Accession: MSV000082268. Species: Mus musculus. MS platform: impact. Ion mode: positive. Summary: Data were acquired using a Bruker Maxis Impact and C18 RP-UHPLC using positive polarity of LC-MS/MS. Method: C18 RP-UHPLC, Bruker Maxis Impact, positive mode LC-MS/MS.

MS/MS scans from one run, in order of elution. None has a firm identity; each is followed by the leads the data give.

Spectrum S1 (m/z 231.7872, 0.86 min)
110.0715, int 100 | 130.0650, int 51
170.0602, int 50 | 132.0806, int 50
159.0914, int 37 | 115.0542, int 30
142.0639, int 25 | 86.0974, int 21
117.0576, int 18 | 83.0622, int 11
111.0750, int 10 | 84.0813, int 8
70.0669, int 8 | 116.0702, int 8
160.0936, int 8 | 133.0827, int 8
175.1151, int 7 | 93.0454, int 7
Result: No confident match or formula.

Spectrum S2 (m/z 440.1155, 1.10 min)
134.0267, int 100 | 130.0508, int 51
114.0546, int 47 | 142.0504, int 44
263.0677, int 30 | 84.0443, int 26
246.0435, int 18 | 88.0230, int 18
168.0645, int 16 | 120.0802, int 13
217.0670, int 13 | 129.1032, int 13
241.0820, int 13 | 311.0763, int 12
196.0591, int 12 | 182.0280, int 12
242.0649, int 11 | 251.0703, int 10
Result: Fragments with one fitting formula: 142.0504 C6H8NO3+, 114.0546 C5H8NO2+, 84.0443 C4H6NO+.

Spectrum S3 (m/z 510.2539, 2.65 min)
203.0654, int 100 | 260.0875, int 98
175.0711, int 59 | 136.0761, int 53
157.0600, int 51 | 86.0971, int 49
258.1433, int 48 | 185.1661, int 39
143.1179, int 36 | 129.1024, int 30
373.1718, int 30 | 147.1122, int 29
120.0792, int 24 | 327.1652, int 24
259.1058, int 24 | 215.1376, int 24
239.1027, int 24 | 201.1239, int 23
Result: C21H37N5NaO8+; most likely C21H37N5O8 as [M+Na]+. No structure assigned. Another ion of the same compound would help confirm this. Estimated probability 0.77.
Fragment ions: m/z 86.0971 C5H12N+; m/z 136.0761 C8H10NO+; m/z 143.1179 C7H15N2O+; m/z 157.0600 C6H9N2O3+; m/z 175.0711 C6H11N2O4+; m/z 203.0654 C7H11N2O5+; m/z 327.1652 C14H23N4O5+
